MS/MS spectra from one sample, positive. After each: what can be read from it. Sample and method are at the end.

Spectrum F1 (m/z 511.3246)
55.0547/29 = C4H7+
67.0545/37 = C5H7+
69.0702/38 = C5H9+
79.0544/36 = C6H7+
81.0700/84 = C6H9+
83.0856/32 = C6H11+
85.0649/34 = C5H9O+
93.0699/49 = C7H9+
95.0855/79 = C7H11+
99.0805/39 = C6H11O+
105.0699/32 = C8H9+
107.0857/37 = C8H11+
109.1013/44 = C8H13+
119.0853/37 = C9H11+
121.1009/33 = C9H13+
131.0857/45 = C10H11+
133.1011/44 = C10H13+
135.0806/32 = C9H11O+
143.0856/28 = C11H11+
145.1012/43 = C11H13+
147.0803/29 = C10H11O+
147.1167/42 = C11H15+
149.0959/30 = C10H13O+
157.1008/39 = C12H13+
161.1323/40 = C12H17+
171.1167/58 = C13H15+
185.1327/33 = C14H17+
199.1117/31 = C14H15O+
201.1272/31 = C14H17O+
217.1228/78 = C14H17O2+
219.1375/37 = C14H19O2+
221.1534/50 = C14H21O2+
235.1332/29 = C14H19O3+
243.1380/29 = C16H19O2+
439.2833/31 = C28H39O4+
443.3124/100
Result: Likely formula C28H46O8 ([M+H]+, ion C28H47O8+). (p = 0.74). Retention time: 5.2 min.

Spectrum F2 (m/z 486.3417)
67.0547/34 = C5H7+
69.0702/39 = C5H9+
79.0546/33 = C6H7+
81.0700/96 = C6H9+
83.0857/33 = C6H11+
85.0648/33 = C5H9O+
91.0542/28 = C7H7+
93.0699/46 = C7H9+
95.0855/100 = C7H11+
97.0649/26 = C6H9O+
99.0803/58 = C6H11O+
105.0703/34 = C8H9+
107.0856/50 = C8H11+
109.1013/39 = C8H13+
113.0962/26 = C7H13O+
119.0855/43 = C9H11+
121.1012/46 = C9H13+
131.0853/49 = C10H11+
133.1010/63 = C10H13+
135.1167/38 = C10H15+
145.1010/53 = C11H13+
147.1169/40 = C11H15+
149.0959/31 = C10H13O+
157.1016/36 = C12H13+
159.1169/38 = C12H15+
161.1327/30 = C12H17+
175.1120/40 = C12H15O+
180.1022/37 = C10H14NO2+
191.1068/39 = C12H15O2+
221.1537/40 = C14H21O2+
235.1326/30 = C14H19O3+
239.1640/28 = C14H23O3+
283.1693/32
415.2850/50 = C26H39O4+
433.2950/54 = C26H41O5+
451.3059/29 = C26H43O6+
Result: Tentative composition C26H48NO7+. (p = 0.77). Retention time: 5.0 min.

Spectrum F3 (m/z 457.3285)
55.0547/4 = C4H7+
67.0546/9 = C5H7+
69.0702/8 = C5H9+
71.0494/4 = C4H7O+
81.0699/17 = C6H9+
83.0857/9 = C6H11+
93.0698/8 = C7H9+
95.0854/15 = C7H11+
105.0698/7 = C8H9+
107.0856/11 = C8H11+
109.1014/9 = C8H13+
121.1013/10 = C9H13+
123.1166/4 = C9H15+
131.0857/5 = C10H11+
133.1015/13 = C10H13+
135.0804/4 = C9H11O+
135.1168/15 = C10H15+
145.1017/9 = C11H13+
147.1168/10 = C11H15+
149.0956/14 = C10H13O+
149.1328/7 = C11H17+
157.1012/8 = C12H13+
159.1174/12 = C12H15+
161.0960/4 = C11H13O+
161.1327/10 = C12H17+
168.1020/4
171.1176/9 = C13H15+
173.1324/9 = C13H17+
180.1024/12
187.1485/5 = C14H19+
217.1224/4 = C14H17O2+
387.2548/7
405.2651/7
415.3016/26
416.3062/8
457.3307/100 = C27H46NaO4+ (precursor)
Result: Tentative composition C27H46NaO4+. This ion alone may not settle the call. (p = 0.52). Retention time: 5.2 min.

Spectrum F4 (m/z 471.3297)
55.0547/25 = C4H7+
67.0545/34 = C5H7+
69.0702/53 = C5H9+
79.0544/24 = C6H7+
81.0700/100 = C6H9+
83.0857/39 = C6H11+
85.0649/46 = C5H9O+
93.0698/58 = C7H9+
95.0855/79 = C7H11+
97.0648/31 = C6H9O+
99.0803/54 = C6H11O+
105.0699/32 = C8H9+
107.0856/52 = C8H11+
109.1011/61 = C8H13+
111.0805/29 = C7H11O+
119.0856/45 = C9H11+
121.1011/49 = C9H13+
123.1169/29 = C9H15+
131.0858/31 = C10H11+
133.1012/62 = C10H13+
135.1167/47 = C10H15+
145.1011/39 = C11H13+
147.1169/34 = C11H15+
149.0966/24 = C10H13O+
149.1325/22 = C11H17+
157.1014/25 = C12H13+
159.1167/48 = C12H15+
161.1326/41 = C12H17+
173.1324/26 = C13H17+
180.1019/91
273.2209/24
287.2007/34
381.2804/31 = C26H37O2+
399.2894/39 = C26H39O3+
417.3005/45 = C26H41O4+
435.3110/29 = C26H43O5+
Result: [M+H]+ of C26H46O7; best candidate, uncertain: CC(C)(C)CC(C)(C)c1ccc(OCCOCCOCCOCCOCCOCCO)cc1. A better scan would help confirm this. (p = 0.53). Retention time: 5.2 min.
Structure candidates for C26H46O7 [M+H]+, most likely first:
0.53 CC(C)(C)CC(C)(C)c1ccc(OCCOCCOCCOCCOCCOCCO)cc1
0.47 other

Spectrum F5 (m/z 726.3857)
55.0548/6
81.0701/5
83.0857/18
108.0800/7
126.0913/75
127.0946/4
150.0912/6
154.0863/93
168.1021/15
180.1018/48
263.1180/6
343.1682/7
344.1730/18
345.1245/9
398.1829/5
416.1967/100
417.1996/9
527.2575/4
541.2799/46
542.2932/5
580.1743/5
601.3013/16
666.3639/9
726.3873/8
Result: By mass alone: 154.0863 C8H12NO2+, 126.0913 C7H12NO+, 108.0800 C7H10N+, 83.0857 C6H11+, 55.0548 C4H7+. Retention time: 5.0 min.

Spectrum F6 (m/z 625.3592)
83.0855/5 = C6H11+
108.0808/22 = C7H10N+
126.0914/9 = C7H12NO+
150.0914/36 = C9H12NO+
166.0861/18 = C9H12NO2+
180.1018/29 = C10H14NO2+
181.1054/8
182.1176/100 = C10H16NO2+
183.1207/6
208.0968/22 = C11H14NO3+
233.1643/5 = C14H21N2O+
275.1748/15 = C16H23N2O2+
291.1697/61 = C16H23N2O3+
292.1727/5
301.1541/6 = C17H21N2O3+
303.1692/19 = C17H23N2O3+
307.2008/48 = C17H27N2O3+
308.2047/5
333.1806/13 = C18H25N2O4+
Result: Tentative composition C34H49N4O7+. (p = 0.69). Retention time: 4.9 min.

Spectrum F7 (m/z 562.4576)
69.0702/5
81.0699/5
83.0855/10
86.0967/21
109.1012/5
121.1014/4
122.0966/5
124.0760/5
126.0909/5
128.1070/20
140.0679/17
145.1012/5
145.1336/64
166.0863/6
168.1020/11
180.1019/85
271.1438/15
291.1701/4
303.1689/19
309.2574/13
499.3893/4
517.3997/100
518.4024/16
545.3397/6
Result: Neutral losses: C2H7N to 517.3997. By mass alone: 145.1336 C7H17N2O+, 145.1012 C11H13+, 128.1070 C7H14NO+, 122.0966 C8H12N+, 109.1012 C8H13+, 86.0967 C5H12N+, 83.0855 C6H11+, 69.0702 C5H9+. Formula candidates: C33H60N3O4+ (score 0.23, explains 87%). Retention time: 5.1 min.

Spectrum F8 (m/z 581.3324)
55.0548/25 = C4H7+
81.0701/8 = C6H9+
83.0856/41 = C6H11+
108.0808/7 = C7H10N+
126.0915/40 = C7H12NO+
140.0680/20
150.0913/9 = C9H12NO+
166.0860/25 = C9H12NO2+
168.1020/23 = C9H14NO2+
180.1021/70 = C10H14NO2+
197.0741/11
243.1494/10 = C15H19N2O+
245.1653/10 = C15H21N2O+
255.1491/18 = C16H19N2O+
257.1650/43 = C16H21N2O+
259.1798/7 = C16H23N2O+
268.1458/6
269.1649/6 = C17H21N2O+
275.1718/7 = C11H23N4O4+
283.1654/7 = C14H23N2O4+
284.1758/17 = C17H22N3O+
285.1816/57 = C14H25N2O4+
293.1872/7 = C16H25N2O3+
302.1602/6 = C14H24NO6+
303.1704/6 = C17H23N2O3+
310.1893/7
316.1701/6 = C22H22NO+
355.2260/7 = C23H31O3+
420.2281/60 = C25H30N3O3+
438.2383/43 = C25H32N3O4+
439.1487/11
456.2494/100 = C25H34N3O5+
457.2565/8
545.3118/21 = C32H41N4O4+
563.3253/19 = C32H43N4O5+
581.3311/33 = C32H45N4O6+ (precursor)
Result: Tentative composition C32H45N4O6+. (p = 0.59). Retention time: 4.8 min.
Structure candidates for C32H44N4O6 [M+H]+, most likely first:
0.05 CC1CN(C(C)CO)C(=O)Cc2cc(NC(=O)Cc3ccccc3O)ccc2OC1CN(C)C(=O)NC1CCCCC1 (in silico)
0.04 CC1CN(C(C)CO)C(=O)Cc2cc(NC(=O)Cc3cccc(O)c3)ccc2OC1CN(C)C(=O)NC1CCCCC1 (in silico)
0.04 CC(CO)N1CC(CO)C(CN(C)C(=O)NC2CCCCC2)Oc2ccc(NC(=O)Cc3ccccc3)cc2CC1=O (in silico)
0.87 other

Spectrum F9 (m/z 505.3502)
67.0544/24 = C5H7+
69.0701/26 = C5H9+
79.0545/14 = C6H7+
81.0700/58 = C6H9+
83.0855/20 = C6H11+
85.0647/17 = C5H9O+
93.0700/23 = C7H9+
95.0855/42 = C7H11+
99.0804/35 = C6H11O+
105.0696/17 = C8H9+
107.0853/21 = C8H11+
109.1012/23 = C8H13+
111.0806/13 = C7H11O+
119.0853/16 = C9H11+
121.1009/16 = C9H13+
125.0959/15 = C8H13O+
126.0909/13
133.1013/20 = C10H13+
135.0803/19 = C9H11O+
135.1166/14 = C10H15+
145.1016/19 = C11H13+
147.1165/16 = C11H15+
149.0962/14 = C10H13O+
157.1012/14 = C12H13+
159.1167/27 = C12H15+
161.1321/15 = C12H17+
168.1025/21
171.1167/15 = C13H15+
173.1321/14 = C13H17+
179.0704/100 = C10H11O3+
201.1272/13 = C14H17O+
219.1373/12 = C14H19O2+
253.1955/44 = C19H25+
283.1691/19
311.1460/13
433.2699/34
Result: Tentative composition C30H49O6+. A better scan would help confirm this. (p = 0.88). Retention time: 5.2 min.

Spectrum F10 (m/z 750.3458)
55.0547/6 = C4H7+
74.0605/5 = C3H8NO+
83.0856/5 = C6H11+
91.0543/8 = C7H7+
98.0058/99 = C4H4NS+
118.9902/5 = C2H3N2O2S+
120.0811/7 = C8H10N+
126.0912/8 = C7H12NO+
127.0501/6 = C5H7N2O2+
140.0529/8 = C7H10NS+
143.0863/5 = C11H11+
148.0739/7
153.0483/9 = C7H9N2S+
166.0859/10 = C9H12NO2+
168.1022/9
171.0952/8 = C8H15N2S+
180.1019/100
181.1056/18
210.1125/11
252.1749/9
258.0830/5
293.1843/6
305.1833/10
361.1904/6
465.2495/5
519.2388/9
536.2678/28
536.3409/5
580.2573/25
Result: [M+H]+ of C38H51N7O5S2; best candidate, uncertain: CC(C)c1nc(CN(C)C(=O)NC(CCNCCO)C(=O)NC(CCC(Cc2ccccc2)NC(=O)OCc2cncs2)Cc2ccccc2)cs1. Class: Carboxylic acids and derivatives. (p = 0.65). Retention time: 4.9 min.
Structure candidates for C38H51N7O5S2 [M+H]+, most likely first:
0.65 CC(C)c1nc(CN(C)C(=O)NC(CCNCCO)C(=O)NC(CCC(Cc2ccccc2)NC(=O)OCc2cncs2)Cc2ccccc2)cs1
0.35 other

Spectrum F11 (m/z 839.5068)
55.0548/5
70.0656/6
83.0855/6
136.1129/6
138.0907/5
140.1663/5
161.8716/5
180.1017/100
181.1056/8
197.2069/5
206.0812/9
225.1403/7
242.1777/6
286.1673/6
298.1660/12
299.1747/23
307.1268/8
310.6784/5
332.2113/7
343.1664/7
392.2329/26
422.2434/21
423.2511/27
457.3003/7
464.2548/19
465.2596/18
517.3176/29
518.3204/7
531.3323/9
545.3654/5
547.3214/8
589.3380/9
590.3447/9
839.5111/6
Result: By mass alone: 136.1129 C9H14N+, 83.0855 C6H11+, 70.0656 C4H8N+. Retention time: 4.8 min.

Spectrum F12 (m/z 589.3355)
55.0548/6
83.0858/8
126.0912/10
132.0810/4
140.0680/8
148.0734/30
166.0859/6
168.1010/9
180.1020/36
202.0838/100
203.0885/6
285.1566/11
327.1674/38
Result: By mass alone: 83.0858 C6H11+, 55.0548 C4H7+. Retention time: 4.8 min.

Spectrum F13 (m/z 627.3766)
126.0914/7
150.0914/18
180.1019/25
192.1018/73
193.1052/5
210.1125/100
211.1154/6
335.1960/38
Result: By mass alone: 150.0914 C9H12NO+, 126.0914 C7H12NO+. Retention time: 4.8 min.

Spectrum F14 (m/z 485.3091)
67.0546/48 = C5H7+
69.0702/52 = C5H9+
81.0701/97 = C6H9+
93.0701/88 = C7H9+
95.0855/100 = C7H11+
99.0805/60 = C6H11O+
101.0597/35 = C5H9O2+
105.0698/47 = C8H9+
107.0854/47 = C8H11+
109.0646/39 = C7H9O+
109.1010/46 = C8H13+
119.0853/59 = C9H11+
121.1011/51 = C9H13+
131.0853/48 = C10H11+
133.1013/64 = C10H13+
135.1168/60 = C10H15+
145.1012/61 = C11H13+
147.1166/46 = C11H15+
149.0957/42 = C10H13O+
151.1112/42 = C10H15O+
159.1166/39 = C12H15+
161.1320/44 = C12H17+
171.1171/40 = C13H15+
177.1275/41 = C12H17O+
180.1019/46
191.1060/48 = C12H15O2+
203.1430/37 = C14H19O+
217.1220/51 = C14H17O2+
221.1535/46 = C14H21O2+
235.1325/49 = C14H19O3+
395.2565/38 = C26H35O3+
413.2665/44 = C26H37O4+
431.2754/54
447.3467/37
449.2902/35 = C26H41O6+
467.3029/35
Result: Likely formula C26H44O8 ([M+H]+, ion C26H45O8+). (p = 0.85). Retention time: 5.1 min.

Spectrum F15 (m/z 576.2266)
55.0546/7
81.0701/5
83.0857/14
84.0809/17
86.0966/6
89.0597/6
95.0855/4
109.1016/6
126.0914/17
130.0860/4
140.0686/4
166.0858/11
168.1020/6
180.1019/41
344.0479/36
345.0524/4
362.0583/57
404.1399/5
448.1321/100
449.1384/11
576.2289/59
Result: By mass alone: 126.0914 C7H12NO+, 109.1016 C8H13+, 89.0597 C4H9O2+, 86.0966 C5H12N+, 84.0809 C5H10N+, 83.0857 C6H11+, 81.0701 C6H9+, 55.0546 C4H7+. Retention time: 4.8 min.

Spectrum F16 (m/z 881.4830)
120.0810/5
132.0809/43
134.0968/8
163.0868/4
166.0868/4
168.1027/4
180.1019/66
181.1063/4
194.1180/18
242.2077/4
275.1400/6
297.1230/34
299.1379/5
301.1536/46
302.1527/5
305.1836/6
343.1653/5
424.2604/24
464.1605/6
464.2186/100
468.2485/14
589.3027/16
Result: By mass alone: 134.0968 C9H12N+, 132.0809 C9H10N+. Retention time: 4.8 min.

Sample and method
Source: Homo sapiens
Acquired on: Q Exactive
Treatment: stored dry (no buffer)
Method: C18 RP UHPLC positive, Q Exactive
Material: stool
Dataset: Neurogerm Core buffer-stored samples.
